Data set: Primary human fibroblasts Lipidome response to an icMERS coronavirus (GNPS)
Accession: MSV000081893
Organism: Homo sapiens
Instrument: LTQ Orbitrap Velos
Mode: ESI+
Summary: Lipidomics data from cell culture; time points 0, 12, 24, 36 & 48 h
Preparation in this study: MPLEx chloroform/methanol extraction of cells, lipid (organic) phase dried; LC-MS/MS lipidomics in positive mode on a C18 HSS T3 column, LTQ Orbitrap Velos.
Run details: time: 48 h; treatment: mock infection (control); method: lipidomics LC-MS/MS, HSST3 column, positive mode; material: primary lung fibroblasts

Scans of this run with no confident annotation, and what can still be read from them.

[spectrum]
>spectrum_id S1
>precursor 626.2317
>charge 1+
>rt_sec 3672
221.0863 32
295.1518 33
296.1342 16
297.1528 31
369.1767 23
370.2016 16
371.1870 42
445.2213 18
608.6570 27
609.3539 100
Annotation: Reads as siloxane background ion. This scan alone may not settle the call.

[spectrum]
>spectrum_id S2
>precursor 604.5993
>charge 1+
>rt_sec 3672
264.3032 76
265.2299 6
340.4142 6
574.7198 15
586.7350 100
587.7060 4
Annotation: The ion is C40H78NO2+. This scan alone may not settle the call. Some main peaks are unassigned, so the spectrum may be mixed.

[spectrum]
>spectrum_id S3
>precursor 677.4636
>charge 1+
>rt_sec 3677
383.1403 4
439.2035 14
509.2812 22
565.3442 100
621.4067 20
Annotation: Ion formula probably C43H66O4P+.
Peak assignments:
- 621.4067 C39H58O4P+ loss of C4H8
- 565.3442 C35H50O4P+
- 509.2812 C31H42O4P+
- 439.2035 C26H32O4P+

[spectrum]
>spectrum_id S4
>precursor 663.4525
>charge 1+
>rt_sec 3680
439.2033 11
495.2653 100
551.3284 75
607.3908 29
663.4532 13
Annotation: Likely Tris(2,4-di-tert-butylphenyl)phosphate, CC(C)(C)c1ccc(OP(=O)(Oc2ccc(C(C)(C)C)cc2C(C)(C)C)Oc2ccc(C(C)(C)C)cc2C(C)(C)C)c(C(C)(C)C)c1 or a close isomer (C42H63O4P, [M+H]+). Class: Organic phosphoric acids and derivatives.
Peak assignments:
- 663.4532 C42H64O4P+ precursor
- 607.3908 C38H56O4P+ loss of C4H8
- 551.3284 C34H48O4P+
- 495.2653 C30H40O4P+
- 439.2033 C26H32O4P+
Candidates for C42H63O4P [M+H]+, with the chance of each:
- Tris(2,4-di-tert-butylphenyl)phosphate, CC(C)(C)c1ccc(OP(=O)(Oc2ccc(C(C)(C)C)cc2C(C)(C)C)Oc2ccc(C(C)(C)C)cc2C(C)(C)C)c(C(C)(C)C)c1 (40%)
- tris(3,5-ditert-butylphenyl) phosphate, CC(C)(C)c1cc(OP(=O)(Oc2cc(C(C)(C)C)cc(C(C)(C)C)c2)Oc2cc(C(C)(C)C)cc(C(C)(C)C)c2)cc(C(C)(C)C)c1 (4%)
- something else (56%)

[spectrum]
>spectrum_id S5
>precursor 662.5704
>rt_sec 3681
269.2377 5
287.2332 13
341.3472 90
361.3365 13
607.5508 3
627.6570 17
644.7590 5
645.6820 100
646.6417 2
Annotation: The ion is C41H76NO5+. This scan alone may not settle the call. Some main peaks are unassigned, so the spectrum may be mixed.

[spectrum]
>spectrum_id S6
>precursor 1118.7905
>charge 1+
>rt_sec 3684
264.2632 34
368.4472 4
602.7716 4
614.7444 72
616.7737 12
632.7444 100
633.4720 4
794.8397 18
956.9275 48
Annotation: Ion formula probably C60H112NO17+. This scan alone may not settle the call. Some main peaks are unassigned, so the spectrum may be mixed.

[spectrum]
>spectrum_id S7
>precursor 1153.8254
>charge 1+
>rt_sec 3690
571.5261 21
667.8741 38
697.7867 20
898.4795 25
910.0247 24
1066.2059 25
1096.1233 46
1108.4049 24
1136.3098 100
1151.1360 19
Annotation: Ion formula probably C60H117N2O18+. Another ion of the same compound would help confirm this. Some main peaks are unassigned, so the spectrum may be mixed.

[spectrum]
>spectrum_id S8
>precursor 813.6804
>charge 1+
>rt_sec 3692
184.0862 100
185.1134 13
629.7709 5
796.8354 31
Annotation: Probably SM 42:2;O2, C47H93N2O6P, as [M+H]+. This scan alone may not settle the call.

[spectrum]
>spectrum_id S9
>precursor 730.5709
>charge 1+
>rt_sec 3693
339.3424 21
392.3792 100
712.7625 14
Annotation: Ion formula probably C41H81NO7P+. This scan alone may not settle the call. Some main peaks are unassigned, so the spectrum may be mixed.

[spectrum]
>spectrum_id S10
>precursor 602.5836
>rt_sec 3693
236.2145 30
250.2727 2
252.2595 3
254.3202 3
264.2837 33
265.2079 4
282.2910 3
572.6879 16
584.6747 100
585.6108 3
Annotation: The ion is C40H76NO2+. This scan alone may not settle the call. Some main peaks are unassigned, so the spectrum may be mixed.

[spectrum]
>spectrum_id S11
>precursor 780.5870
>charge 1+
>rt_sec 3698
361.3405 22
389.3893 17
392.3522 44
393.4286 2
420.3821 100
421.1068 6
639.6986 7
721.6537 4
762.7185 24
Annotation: The ion is C45H83NO7P+. Class: Glycerophospholipids. This scan alone may not settle the call.
Peak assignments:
- 420.3821 C27H50NO2+
- 392.3522 C25H46NO2+

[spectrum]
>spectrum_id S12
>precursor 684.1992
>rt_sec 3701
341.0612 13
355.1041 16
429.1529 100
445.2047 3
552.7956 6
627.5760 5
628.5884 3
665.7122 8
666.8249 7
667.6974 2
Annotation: Reads as siloxane background ion. This scan alone may not settle the call.

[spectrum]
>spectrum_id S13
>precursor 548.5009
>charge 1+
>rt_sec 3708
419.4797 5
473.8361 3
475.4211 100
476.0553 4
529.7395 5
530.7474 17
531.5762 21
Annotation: Ion formula probably C35H66NO3+. This scan alone may not settle the call. Some main peaks are unassigned, so the spectrum may be mixed.

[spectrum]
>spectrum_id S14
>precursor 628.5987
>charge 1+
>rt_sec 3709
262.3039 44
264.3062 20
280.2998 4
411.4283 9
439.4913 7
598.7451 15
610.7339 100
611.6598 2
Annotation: The ion is C42H78NO2+. This scan alone may not settle the call. Some main peaks are unassigned, so the spectrum may be mixed.

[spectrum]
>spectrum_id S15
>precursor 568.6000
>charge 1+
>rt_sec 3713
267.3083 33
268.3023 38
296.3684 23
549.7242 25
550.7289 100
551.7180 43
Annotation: Ion formula probably C37H78NO2+. This scan alone may not settle the call.

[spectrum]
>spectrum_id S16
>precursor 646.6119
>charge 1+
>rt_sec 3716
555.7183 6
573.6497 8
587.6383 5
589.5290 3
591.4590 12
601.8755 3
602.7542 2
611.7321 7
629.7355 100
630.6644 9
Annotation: Ion formula probably C42H80NO3+. This scan alone may not settle the call. Some main peaks are unassigned, so the spectrum may be mixed.

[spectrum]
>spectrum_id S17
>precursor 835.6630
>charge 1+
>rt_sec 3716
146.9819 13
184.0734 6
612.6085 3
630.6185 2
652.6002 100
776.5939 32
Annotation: Probably SM 42:2;O2, C47H93N2O6P, as [M+Na]+. This scan alone may not settle the call.
Peak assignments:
- 776.5939 C44H84NNaO6P+ loss of C3H9N

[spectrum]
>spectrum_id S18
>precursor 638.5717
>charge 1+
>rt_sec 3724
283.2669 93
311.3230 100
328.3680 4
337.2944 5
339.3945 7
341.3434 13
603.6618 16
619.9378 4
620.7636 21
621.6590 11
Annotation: Ion formula probably C39H76NO5+. Some main peaks are unassigned, so the spectrum may be mixed.

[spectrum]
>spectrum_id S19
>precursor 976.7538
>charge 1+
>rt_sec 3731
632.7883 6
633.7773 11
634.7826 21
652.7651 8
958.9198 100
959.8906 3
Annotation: Ion formula probably C54H104NO13+. What was isolated is the M+2 isotope of that ion.

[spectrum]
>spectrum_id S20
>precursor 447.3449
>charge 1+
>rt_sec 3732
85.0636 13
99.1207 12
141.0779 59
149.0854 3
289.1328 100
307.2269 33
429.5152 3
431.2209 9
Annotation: Ion formula probably C28H47O4+. This scan alone may not settle the call. Some main peaks are unassigned, so the spectrum may be mixed.

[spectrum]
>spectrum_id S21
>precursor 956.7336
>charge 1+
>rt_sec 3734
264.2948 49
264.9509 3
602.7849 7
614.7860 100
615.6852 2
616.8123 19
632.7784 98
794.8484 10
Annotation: The ion is C54H102NO12+. This scan alone may not settle the call. Some main peaks are unassigned, so the spectrum may be mixed.

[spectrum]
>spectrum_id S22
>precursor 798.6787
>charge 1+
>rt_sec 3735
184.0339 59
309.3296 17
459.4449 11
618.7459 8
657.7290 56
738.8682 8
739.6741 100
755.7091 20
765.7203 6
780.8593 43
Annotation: Ion formula probably C47H92NO8+. This scan alone may not settle the call. Some main peaks are unassigned, so the spectrum may be mixed.

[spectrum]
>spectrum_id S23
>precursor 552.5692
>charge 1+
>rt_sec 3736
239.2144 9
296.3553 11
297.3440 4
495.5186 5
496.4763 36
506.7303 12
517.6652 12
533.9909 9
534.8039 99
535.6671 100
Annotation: The ion is C36H74NO2+. This scan alone may not settle the call.

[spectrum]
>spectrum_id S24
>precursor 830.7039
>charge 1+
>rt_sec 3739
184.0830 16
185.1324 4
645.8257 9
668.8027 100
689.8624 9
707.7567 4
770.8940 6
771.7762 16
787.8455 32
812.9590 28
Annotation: The ion is C48H97NO7P+. This scan alone may not settle the call. Some main peaks are unassigned, so the spectrum may be mixed.

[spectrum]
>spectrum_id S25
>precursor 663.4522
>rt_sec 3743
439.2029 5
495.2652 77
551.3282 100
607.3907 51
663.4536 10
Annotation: Likely Tris(2,4-di-tert-butylphenyl)phosphate, CC(C)(C)c1ccc(OP(=O)(Oc2ccc(C(C)(C)C)cc2C(C)(C)C)Oc2ccc(C(C)(C)C)cc2C(C)(C)C)c(C(C)(C)C)c1 or a close isomer (C42H63O4P, [M+H]+). Class: Organic phosphoric acids and derivatives.
Peak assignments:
- 663.4536 C42H64O4P+ precursor
- 607.3907 C38H56O4P+ loss of C4H8
- 551.3282 C34H48O4P+
- 495.2652 C30H40O4P+
- 439.2029 C26H32O4P+
Candidates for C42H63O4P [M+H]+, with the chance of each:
- Tris(2,4-di-tert-butylphenyl)phosphate, CC(C)(C)c1ccc(OP(=O)(Oc2ccc(C(C)(C)C)cc2C(C)(C)C)Oc2ccc(C(C)(C)C)cc2C(C)(C)C)c(C(C)(C)C)c1 (40%)
- tris(3,5-ditert-butylphenyl) phosphate, CC(C)(C)c1cc(OP(=O)(Oc2cc(C(C)(C)C)cc(C(C)(C)C)c2)Oc2cc(C(C)(C)C)cc(C(C)(C)C)c2)cc(C(C)(C)C)c1 (4%)
- something else (56%)

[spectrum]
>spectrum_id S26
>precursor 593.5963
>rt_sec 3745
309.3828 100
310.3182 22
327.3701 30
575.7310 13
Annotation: The ion is C38H77N2O2+. This scan alone may not settle the call. Some main peaks are unassigned, so the spectrum may be mixed.

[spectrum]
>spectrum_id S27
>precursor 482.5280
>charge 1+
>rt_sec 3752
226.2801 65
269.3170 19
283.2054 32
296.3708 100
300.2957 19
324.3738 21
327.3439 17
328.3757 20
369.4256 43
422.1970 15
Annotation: Ion formula probably C32H68NO+. This scan alone may not settle the call. Some main peaks are unassigned, so the spectrum may be mixed.

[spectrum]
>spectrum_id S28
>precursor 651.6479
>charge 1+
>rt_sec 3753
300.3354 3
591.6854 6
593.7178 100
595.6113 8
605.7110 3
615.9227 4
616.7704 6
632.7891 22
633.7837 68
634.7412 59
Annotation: Reads as inorganic or metal-containing ion.

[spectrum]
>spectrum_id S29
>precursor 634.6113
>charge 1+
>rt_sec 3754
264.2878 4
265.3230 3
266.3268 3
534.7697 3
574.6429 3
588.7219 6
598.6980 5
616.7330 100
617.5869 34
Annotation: The ion is C41H80NO3+. This scan alone may not settle the call.

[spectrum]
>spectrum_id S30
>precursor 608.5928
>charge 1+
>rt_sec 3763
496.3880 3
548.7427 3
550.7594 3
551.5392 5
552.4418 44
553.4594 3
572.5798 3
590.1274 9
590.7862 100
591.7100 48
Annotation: The ion is C39H78NO3+. This scan alone may not settle the call.

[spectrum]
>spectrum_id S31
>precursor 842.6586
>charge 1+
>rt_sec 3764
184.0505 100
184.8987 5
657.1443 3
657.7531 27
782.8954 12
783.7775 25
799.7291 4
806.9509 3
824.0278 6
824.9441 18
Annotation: C48H93NO8P+; most likely C48H92NO8P as [M+H]+. No structure assigned. This scan alone may not settle the call.

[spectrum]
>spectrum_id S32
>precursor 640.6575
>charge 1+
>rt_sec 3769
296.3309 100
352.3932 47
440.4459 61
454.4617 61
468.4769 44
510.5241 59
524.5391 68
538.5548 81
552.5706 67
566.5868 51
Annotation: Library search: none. Tentative formulas, best first: C41H86NO3+ 0.20.

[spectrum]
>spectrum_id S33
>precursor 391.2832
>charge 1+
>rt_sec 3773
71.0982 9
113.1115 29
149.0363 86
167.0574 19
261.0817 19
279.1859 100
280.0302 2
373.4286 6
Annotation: Ion formula probably C24H39O4+. This scan alone may not settle the call. Some main peaks are unassigned, so the spectrum may be mixed.

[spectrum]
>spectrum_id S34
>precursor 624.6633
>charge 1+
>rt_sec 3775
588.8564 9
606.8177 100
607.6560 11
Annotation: The ion is C41H86NO2+. This scan alone may not settle the call.
